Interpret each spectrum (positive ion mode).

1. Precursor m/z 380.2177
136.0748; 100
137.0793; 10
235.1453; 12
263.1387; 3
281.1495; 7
Tentatively Tyr-Val-Val, CC(C)C(NC(=O)C(NC(=O)C(N)Cc1ccc(O)cc1)C(C)C)C(=O)O or a related isomer (C19H29N3O5, [M+H]+). Estimated probability 0.51. Elutes at 3.0 min.
Fragment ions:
- m/z 136.0748 C8H10NO+
- m/z 235.1453 C13H19N2O2+
- m/z 281.1495 C14H21N2O4+ (loss of C5H9NO)
Structure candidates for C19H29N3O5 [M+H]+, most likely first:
- Tyr-Val-Val, CC(C)C(NC(=O)C(NC(=O)C(N)Cc1ccc(O)cc1)C(C)C)C(=O)O 0.43
- something else 0.57

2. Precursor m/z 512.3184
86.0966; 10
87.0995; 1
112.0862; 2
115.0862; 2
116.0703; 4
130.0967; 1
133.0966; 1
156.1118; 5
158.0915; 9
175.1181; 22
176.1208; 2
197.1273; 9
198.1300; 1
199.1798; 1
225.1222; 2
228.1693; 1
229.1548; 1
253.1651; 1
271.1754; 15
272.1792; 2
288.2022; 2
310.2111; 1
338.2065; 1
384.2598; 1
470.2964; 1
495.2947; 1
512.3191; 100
Ion C23H42N7O6+, likely [M+H]+ of C23H41N7O6; structure open. Estimated probability 0.87. Elutes at 3.6 min.
Fragment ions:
- m/z 86.0966 C5H12N+
- m/z 112.0862 C5H10N3+
- m/z 115.0862 C5H11N2O+
- m/z 116.0703 C5H10NO2+
- m/z 130.0967 C5H12N3O+
- m/z 133.0966 C5H13N2O2+
- m/z 158.0915 C6H12N3O2+
- m/z 175.1181 C6H15N4O2+
- m/z 271.1754 C12H23N4O3+
- m/z 288.2022 C12H26N5O3+
- m/z 338.2065 C17H28N3O4+
- m/z 384.2598 C18H34N5O4+
- m/z 470.2964 C22H40N5O6+ (loss of CH2N2)
- m/z 512.3191 precursor

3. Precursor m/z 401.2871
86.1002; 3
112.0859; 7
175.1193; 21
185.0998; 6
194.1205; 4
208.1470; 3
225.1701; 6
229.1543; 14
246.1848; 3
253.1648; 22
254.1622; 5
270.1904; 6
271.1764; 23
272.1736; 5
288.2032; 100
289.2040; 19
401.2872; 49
[M+H]+ of C18H36N6O4; probably leucylisoleucylarginine, CCC(C)C(NC(=O)C(N)CC(C)C)C(=O)NC(CCCN=C(N)N)C(=O)O or a near isomer. Estimated probability 0.75. Elutes at 3.1 min.
Fragment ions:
- m/z 112.0859 C5H10N3+
- m/z 175.1193 C6H15N4O2+
- m/z 225.1701 C11H21N4O+
- m/z 229.1543 C11H21N2O3+
- m/z 253.1648 C12H21N4O2+
- m/z 254.1622 C11H20N5O2+
- m/z 271.1764 C12H23N4O3+
- m/z 288.2032 C12H26N5O3+
- m/z 401.2872 precursor

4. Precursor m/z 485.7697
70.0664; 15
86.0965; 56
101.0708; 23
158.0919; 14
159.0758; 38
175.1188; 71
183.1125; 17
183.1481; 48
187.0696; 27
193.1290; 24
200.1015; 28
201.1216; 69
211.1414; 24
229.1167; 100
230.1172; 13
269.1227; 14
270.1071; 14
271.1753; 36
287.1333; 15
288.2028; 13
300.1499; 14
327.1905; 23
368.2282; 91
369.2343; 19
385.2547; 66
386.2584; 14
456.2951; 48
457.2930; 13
Fragments with one fitting formula: 159.0758 C6H11N2O3+, 158.0919 C6H12N3O2+, 101.0708 C4H9N2O+, 86.0965 C5H12N+. Often a marker: 86.0965 (leucine or isoleucine immonium); isomers are possible. Elutes at 3.2 min.

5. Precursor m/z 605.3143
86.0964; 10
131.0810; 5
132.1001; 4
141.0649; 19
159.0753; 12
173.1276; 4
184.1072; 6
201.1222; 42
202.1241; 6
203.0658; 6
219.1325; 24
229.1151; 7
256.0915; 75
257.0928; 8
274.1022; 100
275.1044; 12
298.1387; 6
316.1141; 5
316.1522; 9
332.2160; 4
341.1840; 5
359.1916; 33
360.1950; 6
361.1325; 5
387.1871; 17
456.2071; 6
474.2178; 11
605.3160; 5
Tentatively CCC(C)C(NC(=O)C(CC(=O)O)NC(=O)C(CO)NC(=O)C(C)N)C(=O)NC(CO)C(=O)NC(CC(C)C)C(=O)O or a related isomer (C25H44N6O11, [M+H]+). Estimated probability 0.50. Elutes at 3.6 min.
Fragment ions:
- m/z 86.0964 C5H12N+
- m/z 131.0810 C5H11N2O2+
- m/z 173.1276 C8H17N2O2+
- m/z 184.1072 C8H14N3O2+
- m/z 203.0658 C7H11N2O5+
- m/z 229.1151 C5H17N4O6+
- m/z 298.1387 C13H20N3O5+
- m/z 361.1325 C8H21N6O10+
- m/z 456.2071 C19H30N5O8+
- m/z 474.2178 C19H32N5O9+
- m/z 605.3160 precursor
Structure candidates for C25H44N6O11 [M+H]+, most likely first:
- CCC(C)C(NC(=O)C(CC(=O)O)NC(=O)C(CO)NC(=O)C(C)N)C(=O)NC(CO)C(=O)NC(CC(C)C)C(=O)O 0.16
- CCC(C)C(NC(=O)C(CO)NC(=O)C(NC(=O)C(CC(=O)O)NC(=O)C(CO)NC(=O)C(C)N)C(C)CC)C(=O)O (in silico) 0.03
- something else 0.81

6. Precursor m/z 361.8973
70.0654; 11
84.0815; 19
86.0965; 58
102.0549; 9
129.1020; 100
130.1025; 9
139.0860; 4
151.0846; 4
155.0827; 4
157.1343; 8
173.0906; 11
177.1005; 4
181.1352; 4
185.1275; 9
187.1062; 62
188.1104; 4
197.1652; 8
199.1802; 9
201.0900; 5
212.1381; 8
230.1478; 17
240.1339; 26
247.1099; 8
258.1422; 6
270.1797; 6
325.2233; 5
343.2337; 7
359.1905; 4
Fragments with one fitting formula: 157.1343 C8H17N2O+, 102.0549 C4H8NO2+, 86.0965 C5H12N+, 84.0815 C5H10N+, 70.0654 C4H8N+. Often a marker: 86.0965 (leucine or isoleucine immonium), 84.0815 (lysine or pipecolate immonium); isomers are possible. Elutes at 3.3 min.

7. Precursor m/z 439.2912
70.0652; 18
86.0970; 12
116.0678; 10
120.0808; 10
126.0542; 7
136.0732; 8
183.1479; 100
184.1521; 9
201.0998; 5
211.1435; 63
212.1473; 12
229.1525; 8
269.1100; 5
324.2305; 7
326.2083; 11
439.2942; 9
Ion C22H39N4O5+, likely [M+H]+ of C22H38N4O5; structure open. Elutes at 4.0 min.

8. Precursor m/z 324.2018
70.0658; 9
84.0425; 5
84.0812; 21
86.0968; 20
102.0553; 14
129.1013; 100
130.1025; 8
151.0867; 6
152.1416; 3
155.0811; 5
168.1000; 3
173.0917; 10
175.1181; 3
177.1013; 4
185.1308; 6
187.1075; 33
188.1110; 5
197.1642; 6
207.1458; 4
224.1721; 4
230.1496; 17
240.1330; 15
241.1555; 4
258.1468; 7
Fragments with one fitting formula: 173.0917 C7H13N2O3+, 102.0553 C4H8NO2+, 86.0968 C5H12N+, 84.0812 C5H10N+, 70.0658 C4H8N+. Often a marker: 86.0968 (leucine or isoleucine immonium), 84.0812 (lysine or pipecolate immonium); isomers are possible. Elutes at 2.9 min.

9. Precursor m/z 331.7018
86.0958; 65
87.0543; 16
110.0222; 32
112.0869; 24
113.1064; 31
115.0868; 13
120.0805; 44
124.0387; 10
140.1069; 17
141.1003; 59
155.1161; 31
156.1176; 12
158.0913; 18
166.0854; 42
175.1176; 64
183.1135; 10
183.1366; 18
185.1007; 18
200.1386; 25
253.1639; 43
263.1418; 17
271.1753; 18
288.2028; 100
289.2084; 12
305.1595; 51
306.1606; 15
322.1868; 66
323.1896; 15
Fragments with one fitting formula: 120.0805 C8H10N+, 115.0868 C5H11N2O+, 113.1064 C6H13N2+, 87.0543 C3H7N2O+, 86.0958 C5H12N+. Often a marker: 120.0805 (phenylalanine immonium), 86.0958 (leucine or isoleucine immonium); isomers are possible. Elutes at 4.0 min.

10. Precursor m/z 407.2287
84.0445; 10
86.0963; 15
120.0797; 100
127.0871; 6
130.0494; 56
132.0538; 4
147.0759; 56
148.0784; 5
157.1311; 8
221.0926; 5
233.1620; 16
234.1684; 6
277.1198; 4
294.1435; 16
Tentatively Phe-Leu-Gln, CC(C)CC(NC(=O)C(N)Cc1ccccc1)C(=O)NC(CCC(N)=O)C(=O)O or a related isomer (C20H30N4O5, [M+H]+). Estimated probability 0.53. Elutes at 3.0 min.
Fragment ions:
- m/z 84.0445 C4H6NO+
- m/z 86.0963 C5H12N+
- m/z 120.0797 C8H10N+
- m/z 127.0871 C6H11N2O+
- m/z 130.0494 C5H8NO3+
- m/z 147.0759 C5H11N2O3+
- m/z 221.0926 C11H13N2O3+
- m/z 277.1198 C14H17N2O4+
- m/z 294.1435 C14H20N3O4+
Structure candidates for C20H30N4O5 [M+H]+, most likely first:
- Phe-Leu-Gln, CC(C)CC(NC(=O)C(N)Cc1ccccc1)C(=O)NC(CCC(N)=O)C(=O)O 0.41
- Phe-Ile-Gln, CCC(C)C(NC(=O)C(N)Cc1ccccc1)C(=O)NC(CCC(N)=O)C(=O)O 0.08
- something else 0.51

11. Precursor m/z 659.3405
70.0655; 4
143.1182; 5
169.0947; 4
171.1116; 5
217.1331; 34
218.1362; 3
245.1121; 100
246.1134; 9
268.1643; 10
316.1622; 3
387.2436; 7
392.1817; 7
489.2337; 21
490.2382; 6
[M+H]+ of C32H46N6O9; probably CC(NC(=O)C(N)C(C)C)C(=O)N1CCCC1C(=O)NC(Cc1ccccc1)C(=O)N1CCCC1C(=O)NC(CCC(=O)O)C(=O)O or a near isomer. Estimated probability 0.80. Elutes at 3.7 min.
Fragment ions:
- m/z 143.1182 C7H15N2O+
- m/z 217.1331 C13H17N2O+
- m/z 392.1817 C19H26N3O6+
Structure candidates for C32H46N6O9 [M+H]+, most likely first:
- CC(NC(=O)C(N)C(C)C)C(=O)N1CCCC1C(=O)NC(Cc1ccccc1)C(=O)N1CCCC1C(=O)NC(CCC(=O)O)C(=O)O 0.80
- something else 0.20

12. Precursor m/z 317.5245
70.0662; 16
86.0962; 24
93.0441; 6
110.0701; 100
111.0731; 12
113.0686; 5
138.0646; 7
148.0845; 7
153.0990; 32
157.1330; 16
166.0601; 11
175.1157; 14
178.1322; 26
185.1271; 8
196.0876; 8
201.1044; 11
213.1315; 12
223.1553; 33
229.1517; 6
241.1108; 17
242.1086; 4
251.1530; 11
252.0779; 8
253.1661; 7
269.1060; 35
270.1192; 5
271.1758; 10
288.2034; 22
Fragments with one fitting formula: 93.0441 C5H5N2+, 86.0962 C5H12N+, 70.0662 C4H8N+. Often a marker: 86.0962 (leucine or isoleucine immonium), 70.0662 (proline immonium); isomers are possible. Elutes at 4.0 min.

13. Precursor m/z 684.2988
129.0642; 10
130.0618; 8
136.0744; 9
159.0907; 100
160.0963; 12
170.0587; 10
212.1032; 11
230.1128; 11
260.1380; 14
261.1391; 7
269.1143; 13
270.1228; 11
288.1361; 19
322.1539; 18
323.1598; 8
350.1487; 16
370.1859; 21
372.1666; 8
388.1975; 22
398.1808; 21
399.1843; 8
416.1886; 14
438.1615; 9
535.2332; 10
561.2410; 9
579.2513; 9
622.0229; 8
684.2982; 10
Best ion formula, uncertain: C32H42N7O10+. Estimated probability 0.52. Elutes at 3.5 min.
Fragment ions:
- m/z 130.0618 C4H8N3O2+
- m/z 159.0907 C10H11N2+
- m/z 170.0587 C9H6N4+•
- m/z 212.1032 C9H14N3O3+
- m/z 230.1128 C9H16N3O4+
- m/z 261.1391 C18H17N2+
- m/z 270.1228 C15H16N3O2+
- m/z 322.1539 C19H20N3O2+
- m/z 350.1487 C20H20N3O3+
- m/z 416.1886 C15H26N7O7+
- m/z 438.1615 C18H24N5O8+
- m/z 561.2410 C28H37N2O10+
- m/z 684.2982 precursor

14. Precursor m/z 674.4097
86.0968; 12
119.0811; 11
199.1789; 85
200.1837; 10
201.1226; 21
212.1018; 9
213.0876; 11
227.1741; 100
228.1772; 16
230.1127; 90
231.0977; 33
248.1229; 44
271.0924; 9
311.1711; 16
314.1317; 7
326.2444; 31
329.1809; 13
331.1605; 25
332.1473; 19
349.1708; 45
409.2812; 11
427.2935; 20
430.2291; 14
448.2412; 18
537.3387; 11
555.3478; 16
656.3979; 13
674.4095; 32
Tentatively CCC(C)C(NC(=O)C(N)CC(C)C)C(=O)NC(C(=O)NC(C(=O)NC(CCC(N)=O)C(=O)NC(C(=O)O)C(C)O)C(C)O)C(C)C or a related isomer (C30H55N7O10, [M+H]+). Estimated probability 0.52. Elutes at 3.4 min.
Fragment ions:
- m/z 86.0968 C5H12N+
- m/z 119.0811 C4H11N2O2+
- m/z 201.1226 C9H17N2O3+
- m/z 230.1127 C9H16N3O4+
- m/z 314.1317 C8H20N5O8+
- m/z 326.2444 C17H32N3O3+
- m/z 427.2935 C21H39N4O5+
- m/z 430.2291 C18H32N5O7+
- m/z 448.2412 C18H34N5O8+
- m/z 555.3478 C26H47N6O7+
- m/z 656.3979 C30H54N7O9+ (loss of H2O)
- m/z 674.4095 precursor
Structure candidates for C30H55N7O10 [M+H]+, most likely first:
- CCC(C)C(NC(=O)C(N)CC(C)C)C(=O)NC(C(=O)NC(C(=O)NC(CCC(N)=O)C(=O)NC(C(=O)O)C(C)O)C(C)O)C(C)C 0.26
- CCC(C)C(N)C(=O)NC(C(=O)NC(C(=O)NC(C(=O)NC(CCC(N)=O)C(=O)NC(C(=O)O)C(C)O)C(C)O)C(C)C)C(C)CC 0.24
- CC(C)CC(N)C(=O)NC(CC(C)C)C(=O)NC(C(=O)NC(C(=O)NC(CCC(N)=O)C(=O)NC(C(=O)O)C(C)O)C(C)O)C(C)C (in silico) 0.03
- something else 0.47

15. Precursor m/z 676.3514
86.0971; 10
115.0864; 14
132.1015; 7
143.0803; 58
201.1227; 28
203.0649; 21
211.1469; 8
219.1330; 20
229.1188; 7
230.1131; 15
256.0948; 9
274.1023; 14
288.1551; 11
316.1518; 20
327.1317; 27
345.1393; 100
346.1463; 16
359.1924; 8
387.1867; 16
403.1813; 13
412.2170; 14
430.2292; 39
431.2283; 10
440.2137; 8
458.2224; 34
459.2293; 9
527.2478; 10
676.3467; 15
Tentatively CCC(C)C(NC(=O)C(CC(=O)O)NC(=O)C(CO)NC(=O)C(C)NC(=O)C(C)N)C(=O)NC(CO)C(=O)NC(CC(C)C)C(=O)O or a related isomer (C28H49N7O12, [M+H]+). Estimated probability 0.51. Elutes at 3.7 min.
Fragment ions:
- m/z 86.0971 C5H12N+
- m/z 115.0864 C5H11N2O+
- m/z 132.1015 C6H14NO2+
- m/z 201.1227 C9H17N2O3+
- m/z 211.1469 C16H19+
- m/z 219.1330 C9H19N2O4+
- m/z 230.1131 C9H16N3O4+
- m/z 256.0948 C11H10N7O+
- m/z 274.1023 C10H16N3O6+
- m/z 431.2283 C21H35O9+
- m/z 459.2293 C16H35N4O11+
Structure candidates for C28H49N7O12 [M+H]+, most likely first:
- CCC(C)C(NC(=O)C(CC(=O)O)NC(=O)C(CO)NC(=O)C(C)NC(=O)C(C)N)C(=O)NC(CO)C(=O)NC(CC(C)C)C(=O)O 0.22
- CCC(C)C(NC(=O)C(CO)NC(=O)C(NC(=O)C(CC(=O)O)NC(=O)C(CO)NC(=O)C(C)NC(=O)C(C)N)C(C)CC)C(=O)O (in silico) 0.05
- something else 0.73

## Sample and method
Source given for the study: food fermentation metagenome
Acquired on: maXis
Preparation in this study: Standard ethanol extraction; C18 reversed-phase UHPLC, Bruker maXis Impact QTOF, positive polarity LC-MS/MS.
Extract: ethanol
Food category: Infant_formula_NFS
Method: C18 RP-UHPLC, positive polarity, maXis Impact
Title: GFOP - Food - Plate18 fermentedLQ
Keywords: Global FoodOmics, GFOP, food, fermented, liquid, beverage
MassIVE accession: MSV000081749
